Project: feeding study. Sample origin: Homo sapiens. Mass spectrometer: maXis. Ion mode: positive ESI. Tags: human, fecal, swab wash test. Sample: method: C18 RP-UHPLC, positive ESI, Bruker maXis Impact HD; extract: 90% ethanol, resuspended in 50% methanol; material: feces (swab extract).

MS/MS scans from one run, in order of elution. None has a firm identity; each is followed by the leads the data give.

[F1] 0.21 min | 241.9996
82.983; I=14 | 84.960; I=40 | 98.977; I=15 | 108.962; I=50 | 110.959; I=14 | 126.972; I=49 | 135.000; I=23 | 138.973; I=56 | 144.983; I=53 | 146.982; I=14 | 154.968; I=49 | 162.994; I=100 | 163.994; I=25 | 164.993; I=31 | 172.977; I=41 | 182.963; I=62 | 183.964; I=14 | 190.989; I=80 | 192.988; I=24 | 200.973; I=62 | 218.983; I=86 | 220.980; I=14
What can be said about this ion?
Reads as inorganic or metal-containing ion. (p = 0.80)

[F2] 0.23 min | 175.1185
68.049; I=9 (C4H6N+) | 70.065; I=100 (C4H8N+) | 72.081; I=12 (C4H10N+) | 84.045; I=29 (C4H6NO+) | 84.081; I=46 (C5H10N+) | 85.027; I=8 | 86.062; I=9 (C4H8NO+) | 98.060; I=11 (C5H8NO+) | 98.975; I=8 | 101.010; I=15 | 112.076; I=42 | 113.110; I=10 | 114.056; I=11 (C5H8NO2+) | 114.091; I=21 | 116.070; I=25 (C5H10NO2+) | 119.020; I=15 | 128.070; I=18 | 130.093; I=23 | 143.017; I=8 | 156.109; I=9 | 158.087; I=7 | 161.107; I=8
What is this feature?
Tentatively Arginine, NC(N)=NCCCC(N)C(=O)O (C6H14N4O2, [M+H]+). (p = 0.58).
Possible structures for C6H14N4O2 [M+H]+ (probability): Arginine, NC(N)=NCCCC(N)C(=O)O (58%); none of these (42%)

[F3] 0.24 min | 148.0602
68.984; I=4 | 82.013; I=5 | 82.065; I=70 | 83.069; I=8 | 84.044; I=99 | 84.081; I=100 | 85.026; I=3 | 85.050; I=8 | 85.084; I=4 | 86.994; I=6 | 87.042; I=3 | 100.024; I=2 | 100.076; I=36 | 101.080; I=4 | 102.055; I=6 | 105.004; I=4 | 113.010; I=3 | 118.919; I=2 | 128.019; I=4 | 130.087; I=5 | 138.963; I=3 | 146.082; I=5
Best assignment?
Composition C5H10NO4+; not identified further. Another ion of the same compound would help confirm this.

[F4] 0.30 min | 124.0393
78.034; I=52 (C5H4N+) | 79.039; I=10 | 80.050; I=74 (C5H6N+) | 81.047; I=8 | 96.044; I=47 (C5H6NO+) | 106.030; I=6 | 124.039; I=100 (C6H6NO2+ (precursor))
Which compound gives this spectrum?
Likely nicotinic acid, O=C(O)c1cccnc1 (C6H5NO2, [M+H]+). (p = 0.89).
Possible structures for C6H5NO2 [M+H]+ (probability): nicotinic acid, O=C(O)c1cccnc1 (89%); none of these (11%)

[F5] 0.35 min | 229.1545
70.065; I=10 (C4H8N+) | 79.057; I=3 | 80.944; I=3 | 83.062; I=3 | 84.081; I=4 | 96.044; I=2 | 96.081; I=5 (C6H10N+) | 100.076; I=8 (C5H10NO+) | 109.064; I=2 | 110.070; I=4 | 111.077; I=3 | 114.055; I=8 (C5H8NO2+) | 114.092; I=6 (C6H12NO+) | 116.070; I=4 (C5H10NO2+) | 121.101; I=3 | 123.081; I=5 | 124.077; I=3 | 142.086; I=100 (C7H12NO2+) | 143.087; I=4 | 149.098; I=2 | 152.074; I=3 | 229.154; I=82 (C11H21N2O3+ (precursor))
Which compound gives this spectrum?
Tentatively Tmap, CC(C(=O)N1CCCC1C(=O)[O-])[N+](C)(C)C (C11H21N2O3, [M]+). (p = 0.65).
Possible structures (probability): Tmap, CC(C(=O)N1CCCC1C(=O)[O-])[N+](C)(C)C as [M]+ (65%); C[N+](C)(C)CCC(=O)N1CCCC1C(=O)O as [M]+ (in silico) (3%); none of these (32%)

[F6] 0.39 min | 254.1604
70.065; I=3 | 98.060; I=5 (C5H8NO+) | 125.070; I=19 (C6H9N2O+) | 126.074; I=3 | 135.067; I=2 | 136.063; I=5 | 137.046; I=8 | 137.098; I=4 | 167.118; I=25 (C9H15N2O+) | 168.122; I=2 | 190.061; I=2 | 194.128; I=7 (C10H16N3O+) | 195.113; I=100 | 196.117; I=3 | 236.066; I=3 | 254.162; I=10 (C11H20N5O2+ (precursor))
Annotation?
[M+H]+ of C11H19N5O2; a weak lead is Verpacamide A, NC(N)=NCCCC1NC(=O)C2CCCN2C1=O or something close to it. Class: Carboxylic acids and derivatives. (p = 0.57).
Possible structures for C11H19N5O2 [M+H]+ (probability): Verpacamide A, NC(N)=NCCCC1NC(=O)C2CCCN2C1=O (57%); none of these (43%)

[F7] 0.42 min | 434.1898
84.081; I=5 (C5H10N+) | 127.086; I=19 (C6H11N2O+) | 159.059; I=8 (C6H11N2OS+) | 169.098; I=47 (C8H13N2O2+) | 170.100; I=7 | 183.116; I=5 (C14H15+) | 201.068; I=32 | 209.053; I=4 | 218.094; I=4 | 222.162; I=5 (C9H24N3OS+) | 257.198; I=10 (C12H25N4O2+) | 272.142; I=6 | 273.149; I=6 (C14H25O3S+) | 304.111; I=5 | 306.131; I=6 (C12H24N3O2S2+) | 323.158; I=18 (C12H27N4O2S2+) | 347.157; I=5 (C14H27N4O2S2+) | 374.167; I=7 (C15H28N5O2S2+) | 392.179; I=15 (C15H30N5O3S2+) | 393.184; I=7 | 416.181; I=6 (C17H30N5O3S2+) | 434.188; I=100 (C17H32N5O4S2+ (precursor))
What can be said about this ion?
C17H32N5O4S2+; most likely C17H31N5O4S2 as [M+H]+. No structure assigned. A better scan would help confirm this. (p = 0.81)

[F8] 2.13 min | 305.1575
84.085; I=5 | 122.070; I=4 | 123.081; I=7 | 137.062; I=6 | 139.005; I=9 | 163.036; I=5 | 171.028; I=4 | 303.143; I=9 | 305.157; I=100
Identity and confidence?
Tentative composition C12H26NaO7+. Another ion of the same compound would help confirm this.

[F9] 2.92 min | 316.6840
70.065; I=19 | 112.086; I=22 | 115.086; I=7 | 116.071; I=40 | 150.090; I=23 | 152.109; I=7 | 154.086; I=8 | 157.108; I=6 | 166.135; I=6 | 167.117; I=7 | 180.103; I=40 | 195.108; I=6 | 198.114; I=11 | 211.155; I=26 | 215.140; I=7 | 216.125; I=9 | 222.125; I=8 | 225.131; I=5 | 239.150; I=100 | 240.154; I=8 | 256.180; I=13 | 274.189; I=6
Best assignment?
Low-mass fragments fit 116.071 C5H10NO2+, 115.086 C5H11N2O+, 70.065 C4H8N+. Often a marker: 70.065 (proline immonium); isomers are possible.

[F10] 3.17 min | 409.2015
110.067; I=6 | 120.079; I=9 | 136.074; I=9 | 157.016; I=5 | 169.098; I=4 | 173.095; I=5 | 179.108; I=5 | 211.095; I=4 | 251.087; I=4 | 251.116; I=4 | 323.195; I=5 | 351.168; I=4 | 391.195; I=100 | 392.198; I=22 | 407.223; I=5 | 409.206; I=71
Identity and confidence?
Candidate ion formulas, none certain: C20H27F2N4O3+ 0.10.

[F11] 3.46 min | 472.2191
70.066; I=10 (C4H8N+) | 110.075; I=8 | 116.069; I=7 (C5H10NO2+) | 127.088; I=9 (C6H11N2O+) | 139.002; I=7 | 143.082; I=43 (C6H11N2O2+) | 153.102; I=37 (C8H13N2O+) | 154.105; I=9 | 155.082; I=8 (C7H11N2O2+) | 159.094; I=10 | 171.075; I=45 (C7H11N2O3+) | 181.095; I=16 | 188.070; I=23 (C11H10NO2+) | 205.097; I=19 (C11H13N2O2+) | 229.154; I=9 (C11H21N2O3+) | 231.113; I=8 (C13H15N2O2+) | 245.181; I=7 | 254.134; I=9 (C8H20N3O6+) | 283.150; I=10 | 302.149; I=100 (C16H20N3O3+) | 303.153; I=20 | 385.184; I=11 (C20H25N4O4+)
Which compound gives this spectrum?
Tentative composition C23H30N5O6+. (p = 0.75).
Possible structures for C23H29N5O6 [M+H]+ (probability): NCC(=O)N1CC(O)CC1C(=O)N1CCCC1C(=O)NC(Cc1c[nH]c2ccccc12)C(=O)O (in silico) (9%); CC(=O)NC(CCC(N)=O)C(=O)N1CCCC1C(=O)NC(Cc1c[nH]c2ccccc12)C(=O)O (in silico) (3%); none of these (88%)

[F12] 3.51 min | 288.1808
100.075; I=5 | 101.061; I=5 (C5H9O2+) | 110.059; I=6 | 119.086; I=5 (C9H11+) | 121.105; I=8 | 123.079; I=12 | 126.089; I=6 | 128.071; I=100 | 129.078; I=7 | 135.078; I=4 | 144.103; I=4 | 156.063; I=7 | 157.018; I=4 | 167.070; I=9 | 169.087; I=5 (C9H13O3+) | 174.074; I=5 | 175.023; I=5 | 179.004; I=6 | 181.060; I=5 | 199.063; I=8 | 217.074; I=6 | 235.087; I=5
Annotation?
Tentative composition C14H26NO5+. The call may need more than this one scan. (p = 0.69)

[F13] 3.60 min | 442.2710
72.081; I=7 (C4H10N+) | 107.050; I=11 (C7H7O+) | 136.086; I=3 | 147.045; I=3 | 149.060; I=5 (C9H9O2+) | 166.089; I=3 | 181.083; I=3 | 205.134; I=17 (C12H17N2O+) | 206.118; I=100 (C12H16NO2+) | 207.121; I=19 | 220.130; I=7 (C8H18N3O4+) | 223.095; I=3 | 223.142; I=4 (C12H19N2O2+) | 253.138; I=3 | 267.123; I=4 | 276.206; I=12 (C16H26N3O+) | 277.193; I=18 | 278.195; I=4 | 294.216; I=13 (C16H28N3O2+) | 357.180; I=3 | 425.242; I=11 (C25H33N2O4+) | 442.270; I=33 (C25H36N3O4+ (precursor))
Annotation?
C25H36N3O4+; most likely C25H35N3O4 as [M+H]+. No structure assigned. Class: Phenols. (p = 0.85).
Possible structures for C25H35N3O4 [M+H]+ (probability): NCCCCN(CCCNC(=O)CCc1ccc(O)cc1)C(=O)CCc1ccc(O)cc1 (in silico) (11%); O=C(CCc1ccc(O)cc1)NCCCCNCCCNC(=O)CCc1ccc(O)cc1 (in silico) (5%); none of these (84%)

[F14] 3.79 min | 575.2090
123.039; I=6 | 130.049; I=3 | 137.060; I=2 | 143.114; I=2 | 173.092; I=3 (C10H14NaO+) | 181.057; I=3 | 193.086; I=3 | 201.103; I=3 | 209.076; I=3 | 253.140; I=4 (C12H22NaO4+) | 267.156; I=7 (C13H24NaO4+) | 269.137; I=2 | 282.147; I=2 | 313.167; I=3 (C16H25O6+) | 327.181; I=3 (C17H27O6+) | 329.158; I=10 | 330.173; I=3 | 339.173; I=2 (C25H23O+) | 345.124; I=2 | 353.081; I=3 (C14H18NaO9+) | 443.170; I=4 | 575.210; I=100 (C27H36NaO12+ (precursor))
Which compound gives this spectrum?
C27H36NaO12+; most likely C27H36O12 as [M+Na]+. No structure assigned. Another ion of the same compound would help confirm this. (p = 0.74)

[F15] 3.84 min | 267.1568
89.058; I=1 | 95.086; I=1 (C7H11+) | 97.061; I=1 | 105.070; I=2 (C8H9+) | 109.064; I=2 (C7H9O+) | 115.006; I=1 | 123.079; I=5 | 131.084; I=2 (C10H11+) | 145.101; I=1 (C11H13+) | 147.084; I=1 | 149.096; I=1 (C10H13O+) | 159.080; I=2 | 163.069; I=1 | 188.079; I=1 | 193.088; I=1 | 209.079; I=3 | 211.094; I=1 (C11H15O4+) | 220.107; I=1 | 249.146; I=12 (C15H21O3+) | 250.145; I=1 | 265.140; I=3 | 267.157; I=100 (C15H23O4+ (precursor))
Identity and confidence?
Tentative composition C15H23O4+. A better scan would help confirm this. (p = 0.84)

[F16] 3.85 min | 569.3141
120.081; I=3 | 163.071; I=2 | 173.128; I=3 | 197.079; I=3 | 235.131; I=3 | 237.115; I=4 | 249.109; I=3 | 251.088; I=3 | 255.121; I=4 | 265.143; I=3 (C15H21O4+) | 267.157; I=47 | 268.162; I=7 | 281.136; I=3 | 296.154; I=2 | 297.115; I=3 (C11H21O9+) | 309.163; I=3 | 323.144; I=5 | 324.151; I=3 | 325.160; I=4 | 329.162; I=4 | 341.159; I=3 | 569.315; I=100 (C24H50NaO13+ (precursor))
What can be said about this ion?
Likely dodecaethylene glycol, OCCOCCOCCOCCOCCOCCOCCOCCOCCOCCOCCOCCO (C24H50O13, [M+Na]+). Another ion of the same compound would help confirm this. (p = 0.74)

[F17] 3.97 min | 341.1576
123.041; I=12 | 123.079; I=12 | 139.078; I=10 | 149.065; I=11 | 163.075; I=11 (C10H11O2+) | 165.049; I=12 | 181.084; I=25 | 183.065; I=24 | 185.081; I=10 (C9H13O4+) | 195.099; I=10 | 197.116; I=12 | 209.079; I=100 | 210.082; I=20 | 217.082; I=11 | 255.120; I=11 | 339.142; I=12 | 341.156; I=33 (C15H26NaO7+ (precursor))
Which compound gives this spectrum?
Tentative composition C15H26NaO7+. The call may need more than this one scan. (p = 0.63)

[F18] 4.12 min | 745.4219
195.098; I=5 | 209.080; I=5 | 237.104; I=3 | 253.143; I=3 | 255.122; I=5 | 267.121; I=4 | 271.111; I=5 | 303.143; I=3 | 307.164; I=3 | 329.160; I=4 | 376.017; I=3 | 415.181; I=4 (C16H31O12+) | 745.422; I=100 (C32H66NaO17+ (precursor))
Which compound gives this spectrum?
[M+Na]+ of C32H66O17; a weak lead is HO-PEG16-OH, OCCOCCOCCOCCOCCOCCOCCOCCOCCOCCOCCOCCOCCOCCOCCOCCO or something close to it. Another ion of the same compound would help confirm this. (p = 0.64)

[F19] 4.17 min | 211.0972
77.039; I=11 (C6H5+ phenyl) | 95.049; I=4 | 105.034; I=100 (C7H5O+ benzoyl) | 106.038; I=5 | 149.060; I=37 (C9H9O2+) | 150.064; I=4
Which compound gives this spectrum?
Likely 2-(2-Hydroxyethoxy)ethyl benzoate, O=C(OCCOCCO)c1ccccc1 (C11H14O4, [M+H]+). Class: Benzene and substituted derivatives. (p = 0.75).
Possible structures for C11H14O4 [M+H]+ (probability): 2-(2-Hydroxyethoxy)ethyl benzoate, O=C(OCCOCCO)c1ccccc1 (75%); none of these (25%)

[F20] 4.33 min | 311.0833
92.050; I=19 (C6H6N+) | 108.045; I=39 (C6H6NO+) | 109.048; I=2 | 127.051; I=4 (C5H7N2O2+) | 141.054; I=4 (C7H9O3+) | 154.062; I=10 | 155.070; I=7 (C8H11O3+) | 156.012; I=35 (C6H6NO2S+) | 156.078; I=100 | 157.080; I=5 | 173.060; I=9 | 218.025; I=9 | 230.081; I=5 | 245.105; I=11 (C12H13N4O2+) | 311.083; I=15 (C12H15N4O4S+ (precursor))
Identity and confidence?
Likely Sulfadimethoxine, COc1cc(NS(=O)(=O)c2ccc(N)cc2)nc(OC)n1 (C12H14N4O4S, [M+H]+). Class: Benzene and substituted derivatives. (p = 0.79).
Possible structures for C12H14N4O4S [M+H]+ (probability): Sulfadimethoxine, COc1cc(NS(=O)(=O)c2ccc(N)cc2)nc(OC)n1 (79%); sulphamoprine, COc1cc(OC)nc(NS(=O)(=O)c2ccc(N)cc2)n1 (9%); Sulfadoxine, COc1ncnc(NS(=O)(=O)c2ccc(N)cc2)c1OC (5%); none of these (7%)

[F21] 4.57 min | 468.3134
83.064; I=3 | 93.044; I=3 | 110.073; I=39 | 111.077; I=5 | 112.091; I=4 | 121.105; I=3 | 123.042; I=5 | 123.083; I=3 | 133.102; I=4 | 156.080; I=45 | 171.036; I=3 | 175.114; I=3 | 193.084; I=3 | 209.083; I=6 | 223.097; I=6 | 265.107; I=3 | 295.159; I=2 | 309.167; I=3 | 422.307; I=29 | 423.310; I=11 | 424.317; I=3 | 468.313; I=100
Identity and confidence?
Mass differences fit CH2O2 to 422.307.

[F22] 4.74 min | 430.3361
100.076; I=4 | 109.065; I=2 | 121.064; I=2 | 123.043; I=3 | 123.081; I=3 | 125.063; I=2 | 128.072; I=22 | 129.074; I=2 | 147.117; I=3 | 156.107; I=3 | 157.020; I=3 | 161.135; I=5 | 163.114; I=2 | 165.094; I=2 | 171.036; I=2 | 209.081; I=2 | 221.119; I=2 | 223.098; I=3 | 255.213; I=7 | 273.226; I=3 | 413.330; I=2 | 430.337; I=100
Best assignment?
Candidate ion formulas, none certain: C24H48NO3S+ 0.58. Top candidate: [M+H]+ of C24H47NO3S. If C24H48NO3S+: fragment formulas: 273.226 C16H33OS+, 255.213 C16H31S+, 221.119 C10H21O3S+, 165.094 C7H17O2S+, 163.114 C8H19OS+, 161.135 C9H21S+, 147.117 C11H15+, 128.072 C6H10NO2+, 121.064 C8H9O+, 109.065 C7H9O+, 100.076 C5H10NO+.
